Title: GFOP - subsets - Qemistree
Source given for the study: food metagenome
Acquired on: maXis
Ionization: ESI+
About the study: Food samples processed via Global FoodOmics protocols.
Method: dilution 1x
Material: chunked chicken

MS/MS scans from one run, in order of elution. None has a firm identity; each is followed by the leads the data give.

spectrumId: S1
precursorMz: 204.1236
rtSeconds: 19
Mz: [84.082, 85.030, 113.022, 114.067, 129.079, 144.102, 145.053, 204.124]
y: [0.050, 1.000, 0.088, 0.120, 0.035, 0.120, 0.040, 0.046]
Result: Composition C9H18NO4+; not identified further. A better scan would help confirm this. Much of the strong signal is not assigned to this ion.

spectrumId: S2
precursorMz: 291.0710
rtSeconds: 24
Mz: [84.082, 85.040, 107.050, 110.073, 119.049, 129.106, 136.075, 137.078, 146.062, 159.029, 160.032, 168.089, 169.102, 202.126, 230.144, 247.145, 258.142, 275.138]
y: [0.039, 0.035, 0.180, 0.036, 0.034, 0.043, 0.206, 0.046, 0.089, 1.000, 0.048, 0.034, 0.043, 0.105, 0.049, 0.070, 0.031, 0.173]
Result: Tentative composition C11H15O9+. A better scan would help confirm this.

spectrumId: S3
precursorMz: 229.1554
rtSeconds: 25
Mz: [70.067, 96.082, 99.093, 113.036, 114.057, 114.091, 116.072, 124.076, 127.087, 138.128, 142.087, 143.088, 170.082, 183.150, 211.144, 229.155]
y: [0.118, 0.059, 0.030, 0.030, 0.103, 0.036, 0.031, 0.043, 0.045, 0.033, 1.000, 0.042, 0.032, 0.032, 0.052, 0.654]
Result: Composition C11H21N2O3+; not identified further. A better scan would help confirm this.
Candidates, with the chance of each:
- Tmap, CC(C(=O)N1CCCC1C(=O)[O-])[N+](C)(C)C as [M]+: 0.30
- C[N+](C)(C)CCC(=O)N1CCCC1C(=O)O as [M]+ (in silico): 0.03
- other: 0.67
Peak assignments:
- 96.082 = C6H10N+
- 124.076 = C7H10NO+
- 127.087 = C6H11N2O+
- 142.087 = C7H12NO2+ loss of C4H9NO
- 229.155 = C11H21N2O3+ precursor

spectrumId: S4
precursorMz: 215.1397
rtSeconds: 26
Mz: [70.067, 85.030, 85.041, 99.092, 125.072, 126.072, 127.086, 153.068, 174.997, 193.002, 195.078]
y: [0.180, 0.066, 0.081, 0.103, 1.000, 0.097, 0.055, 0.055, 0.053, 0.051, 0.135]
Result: Tentative composition C10H19N2O3+.
Peak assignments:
- 85.030 = C4H5O2+
- 99.092 = C5H11N2+
- 125.072 = C6H9N2O+ loss of C4H10O2
- 153.068 = C7H9N2O2+ loss of C3H10O

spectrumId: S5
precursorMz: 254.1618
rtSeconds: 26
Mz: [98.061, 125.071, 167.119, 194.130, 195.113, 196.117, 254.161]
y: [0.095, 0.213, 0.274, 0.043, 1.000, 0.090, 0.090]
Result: Tentatively Verpacamide A, NC(N)=NCCCC1NC(=O)C2CCCN2C1=O or a related isomer (C11H19N5O2, [M+H]+).
Candidates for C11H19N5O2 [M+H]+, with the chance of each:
- Verpacamide A, NC(N)=NCCCC1NC(=O)C2CCCN2C1=O: 0.68
- other: 0.32
Peak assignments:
- 98.061 = C5H8NO+
- 125.071 = C6H9N2O+
- 167.119 = C9H15N2O+ loss of C2H5N3O
- 194.130 = C10H16N3O+ loss of CH4N2O
- 195.113 = C10H15N2O2+ loss of CH5N3
- 254.161 = C11H20N5O2+ precursor

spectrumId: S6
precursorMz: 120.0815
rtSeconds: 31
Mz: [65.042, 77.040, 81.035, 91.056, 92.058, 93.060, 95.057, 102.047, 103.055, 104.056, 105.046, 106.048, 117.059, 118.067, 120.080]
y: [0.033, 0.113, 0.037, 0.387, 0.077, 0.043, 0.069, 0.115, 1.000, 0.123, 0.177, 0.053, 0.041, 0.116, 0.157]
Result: Composition C8H10N+; not identified further. A better scan would help confirm this.
Peak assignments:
- 77.040 = C6H5+ loss of C2H5N
- 102.047 = C8H6+•
- 103.055 = C8H7+ loss of NH3

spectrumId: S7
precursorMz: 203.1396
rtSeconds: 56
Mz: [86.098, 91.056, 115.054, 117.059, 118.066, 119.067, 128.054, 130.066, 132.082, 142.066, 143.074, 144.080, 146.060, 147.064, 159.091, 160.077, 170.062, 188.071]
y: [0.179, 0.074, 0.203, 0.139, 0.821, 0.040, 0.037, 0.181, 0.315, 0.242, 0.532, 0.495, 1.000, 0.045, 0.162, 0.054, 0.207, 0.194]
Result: Composition C9H19N2O3+; not identified further. Much of the strong signal is not assigned to this ion.

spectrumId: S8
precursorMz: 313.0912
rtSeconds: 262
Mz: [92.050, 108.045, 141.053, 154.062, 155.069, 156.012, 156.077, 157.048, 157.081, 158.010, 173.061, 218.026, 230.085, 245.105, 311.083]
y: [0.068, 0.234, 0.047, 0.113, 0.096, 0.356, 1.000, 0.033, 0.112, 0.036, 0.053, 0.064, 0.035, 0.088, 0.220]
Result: Fragments with one fitting formula: 156.077 C6H10N3O2+, 154.062 C6H8N3O2+, 108.045 C6H6NO+, 92.050 C6H6N+.

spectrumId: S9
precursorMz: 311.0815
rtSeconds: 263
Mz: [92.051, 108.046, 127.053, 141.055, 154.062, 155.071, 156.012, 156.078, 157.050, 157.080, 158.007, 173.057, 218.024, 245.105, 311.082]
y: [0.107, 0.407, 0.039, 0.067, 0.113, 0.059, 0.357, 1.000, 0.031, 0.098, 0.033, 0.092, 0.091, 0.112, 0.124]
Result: [M+H]+ of C12H14N4O4S, probably Sulfadimethoxine, COc1cc(NS(=O)(=O)c2ccc(N)cc2)nc(OC)n1.
Candidates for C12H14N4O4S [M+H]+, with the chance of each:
- Sulfadimethoxine, COc1cc(NS(=O)(=O)c2ccc(N)cc2)nc(OC)n1: 0.78
- sulphamoprine, COc1cc(OC)nc(NS(=O)(=O)c2ccc(N)cc2)n1: 0.09
- Sulfadoxine, COc1ncnc(NS(=O)(=O)c2ccc(N)cc2)c1OC: 0.05
- other: 0.08
Peak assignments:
- 92.051 = C6H6N+ (piece *c1ccc(N)cc1)
- 108.046 = C6H6NO+
- 141.055 = C7H9O3+
- 154.062 = C6H8N3O2+ (piece *Nc1cc(OC)nc(OC)n1)
- 155.071 = C8H11O3+
- 156.012 = C6H6NO2S+ (piece *S(=O)(=O)c1ccc(N)cc1)
- 156.078 = C6H10N3O2+ (piece *Nc1cc(OC)nc(OC)n1)
- 173.057 = C6H9N2O4+
- 218.024 = C6H8N3O4S+ (piece *S(=O)(=O)Nc1cc(OC)nc(OC)n1)
- 245.105 = C12H13N4O2+ loss of H2O2S
- 311.082 = C12H15N4O4S+ precursor

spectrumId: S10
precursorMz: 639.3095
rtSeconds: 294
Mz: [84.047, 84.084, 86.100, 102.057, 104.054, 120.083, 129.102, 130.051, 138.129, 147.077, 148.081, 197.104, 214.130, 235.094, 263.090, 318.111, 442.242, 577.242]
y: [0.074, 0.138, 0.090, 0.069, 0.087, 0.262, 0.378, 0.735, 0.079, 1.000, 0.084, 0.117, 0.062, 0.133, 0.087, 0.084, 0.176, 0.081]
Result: Fragments with one fitting formula: 147.077 C5H11N2O3+, 138.129 C9H16N+, 130.051 C5H8NO3+.

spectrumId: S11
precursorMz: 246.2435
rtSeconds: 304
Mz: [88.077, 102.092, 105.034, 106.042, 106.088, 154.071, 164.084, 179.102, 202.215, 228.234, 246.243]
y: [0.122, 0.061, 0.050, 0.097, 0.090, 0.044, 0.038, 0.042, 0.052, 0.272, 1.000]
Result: Composition C14H32NO2+; not identified further. A better scan would help confirm this.

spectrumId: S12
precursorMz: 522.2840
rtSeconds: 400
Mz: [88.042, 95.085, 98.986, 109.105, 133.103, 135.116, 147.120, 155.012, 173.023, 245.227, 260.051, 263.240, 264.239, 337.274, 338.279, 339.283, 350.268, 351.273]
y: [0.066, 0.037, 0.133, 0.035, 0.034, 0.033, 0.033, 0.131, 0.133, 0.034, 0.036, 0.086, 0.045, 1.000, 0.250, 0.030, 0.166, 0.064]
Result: Composition C24H45NO9P+; not identified further.

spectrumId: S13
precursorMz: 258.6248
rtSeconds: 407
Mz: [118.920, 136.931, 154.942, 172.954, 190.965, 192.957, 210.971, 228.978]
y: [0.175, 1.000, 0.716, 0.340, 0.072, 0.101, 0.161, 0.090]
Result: Likely inorganic or metal-containing ion.

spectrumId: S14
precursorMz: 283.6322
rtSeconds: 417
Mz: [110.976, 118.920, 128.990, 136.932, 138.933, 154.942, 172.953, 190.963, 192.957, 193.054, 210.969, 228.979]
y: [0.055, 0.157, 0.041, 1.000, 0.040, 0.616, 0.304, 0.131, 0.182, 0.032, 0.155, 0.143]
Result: Likely inorganic or metal-containing ion.

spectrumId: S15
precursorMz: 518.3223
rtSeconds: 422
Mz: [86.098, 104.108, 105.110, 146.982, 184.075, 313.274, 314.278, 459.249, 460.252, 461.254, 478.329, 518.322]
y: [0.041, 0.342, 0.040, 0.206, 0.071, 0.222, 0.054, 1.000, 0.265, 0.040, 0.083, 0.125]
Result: Composition C24H50NNaO7P+; not identified further. A better scan would help confirm this.

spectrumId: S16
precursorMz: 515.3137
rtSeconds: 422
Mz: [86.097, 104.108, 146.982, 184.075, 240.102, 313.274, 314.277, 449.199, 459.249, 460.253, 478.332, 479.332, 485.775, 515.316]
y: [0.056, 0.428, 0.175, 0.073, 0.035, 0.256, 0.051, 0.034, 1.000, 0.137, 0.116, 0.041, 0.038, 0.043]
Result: Fragments with one fitting formula: 104.108 C5H14NO+, 86.097 C5H12N+. Possible markers: 104.108 (choline).

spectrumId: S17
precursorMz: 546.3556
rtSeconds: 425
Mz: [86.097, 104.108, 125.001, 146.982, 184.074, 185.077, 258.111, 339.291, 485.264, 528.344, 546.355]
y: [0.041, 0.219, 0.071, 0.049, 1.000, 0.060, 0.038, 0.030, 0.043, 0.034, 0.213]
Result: Likely the lipid LPC 20:3 (C28H52NO7P, [M+H]+).
Peak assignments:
- 86.097 = C5H12N+
- 104.108 = C5H14NO+
- 125.001 = C2H6O4P+
- 184.074 = C5H15NO4P+
- 546.355 = C28H53NO7P+ precursor

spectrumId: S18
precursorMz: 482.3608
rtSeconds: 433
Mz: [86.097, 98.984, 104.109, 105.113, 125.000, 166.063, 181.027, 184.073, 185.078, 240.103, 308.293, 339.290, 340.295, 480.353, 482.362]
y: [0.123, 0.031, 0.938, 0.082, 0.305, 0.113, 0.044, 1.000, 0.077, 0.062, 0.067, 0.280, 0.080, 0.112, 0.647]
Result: Tentative composition C24H53NO6P+. Another ion of the same compound would help confirm this.
Peak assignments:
- 86.097 = C5H12N+
- 104.109 = C5H14NO+
- 125.000 = C2H6O4P+
- 166.063 = C9H10O3+•
- 181.027 = C5H10O5P+
- 482.362 = C24H53NO6P+ precursor

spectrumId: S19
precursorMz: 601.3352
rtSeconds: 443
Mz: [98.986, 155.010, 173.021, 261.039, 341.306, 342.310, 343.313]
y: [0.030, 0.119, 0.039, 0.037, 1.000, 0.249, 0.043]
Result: Composition C27H54O12P+; not identified further. A better scan would help confirm this.

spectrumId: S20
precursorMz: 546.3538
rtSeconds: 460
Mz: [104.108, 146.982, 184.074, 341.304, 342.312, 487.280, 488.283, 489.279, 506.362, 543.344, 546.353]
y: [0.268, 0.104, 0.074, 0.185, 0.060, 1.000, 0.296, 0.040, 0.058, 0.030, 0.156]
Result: Composition C26H54NNaO7P+; not identified further. A better scan would help confirm this.

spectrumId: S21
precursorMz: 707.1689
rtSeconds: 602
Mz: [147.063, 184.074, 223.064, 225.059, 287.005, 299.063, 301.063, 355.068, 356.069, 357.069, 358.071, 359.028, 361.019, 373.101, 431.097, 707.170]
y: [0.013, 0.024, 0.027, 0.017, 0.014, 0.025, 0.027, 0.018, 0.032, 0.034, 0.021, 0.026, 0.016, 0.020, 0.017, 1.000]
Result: Likely siloxane background ion. A better scan would help confirm this.

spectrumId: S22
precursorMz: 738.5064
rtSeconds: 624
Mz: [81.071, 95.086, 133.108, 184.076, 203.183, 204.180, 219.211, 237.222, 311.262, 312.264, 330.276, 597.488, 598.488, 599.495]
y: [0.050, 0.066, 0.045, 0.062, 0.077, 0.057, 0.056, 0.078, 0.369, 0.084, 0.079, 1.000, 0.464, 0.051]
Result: Composition C41H73NO8P+; not identified further.

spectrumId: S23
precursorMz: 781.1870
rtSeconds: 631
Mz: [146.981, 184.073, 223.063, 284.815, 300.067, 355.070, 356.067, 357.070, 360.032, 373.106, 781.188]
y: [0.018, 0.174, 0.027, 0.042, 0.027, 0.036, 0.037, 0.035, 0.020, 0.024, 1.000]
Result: Likely siloxane background ion. A better scan would help confirm this.

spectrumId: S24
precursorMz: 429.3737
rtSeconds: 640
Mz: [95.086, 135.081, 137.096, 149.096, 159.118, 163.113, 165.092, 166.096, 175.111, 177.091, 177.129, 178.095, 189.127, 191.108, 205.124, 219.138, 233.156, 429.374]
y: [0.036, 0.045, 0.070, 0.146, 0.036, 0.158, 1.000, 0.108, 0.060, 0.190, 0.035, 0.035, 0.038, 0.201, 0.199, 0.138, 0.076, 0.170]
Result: C29H49O2+; most likely C29H48O2 as [M+H]+. No structure assigned. Likely class: Prenol lipids.
Candidates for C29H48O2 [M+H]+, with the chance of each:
- C=C(C)CCCC(C)CCCC(C)CCCC1(C)CCc2c(C)c(O)c(C)c(C)c2O1: 0.30
- C=C(C)C(CCC(C)CCCC(C)C)CCC1(C)CCc2c(C)c(O)c(C)c(C)c2O1: 0.03
- other: 0.67
Peak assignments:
- 135.081 = C9H11O+
- 137.096 = C9H13O+
- 163.113 = C11H15O+
- 165.092 = C10H13O2+
- 177.091 = C11H13O2+
- 191.108 = C12H15O2+
- 205.124 = C13H17O2+
- 219.138 = C14H19O2+
- 429.374 = C29H49O2+ precursor

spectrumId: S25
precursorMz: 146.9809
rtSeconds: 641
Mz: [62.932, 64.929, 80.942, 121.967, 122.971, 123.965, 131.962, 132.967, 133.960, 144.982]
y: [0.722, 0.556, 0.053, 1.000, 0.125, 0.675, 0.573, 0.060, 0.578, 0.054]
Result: Likely inorganic or metal-containing ion.
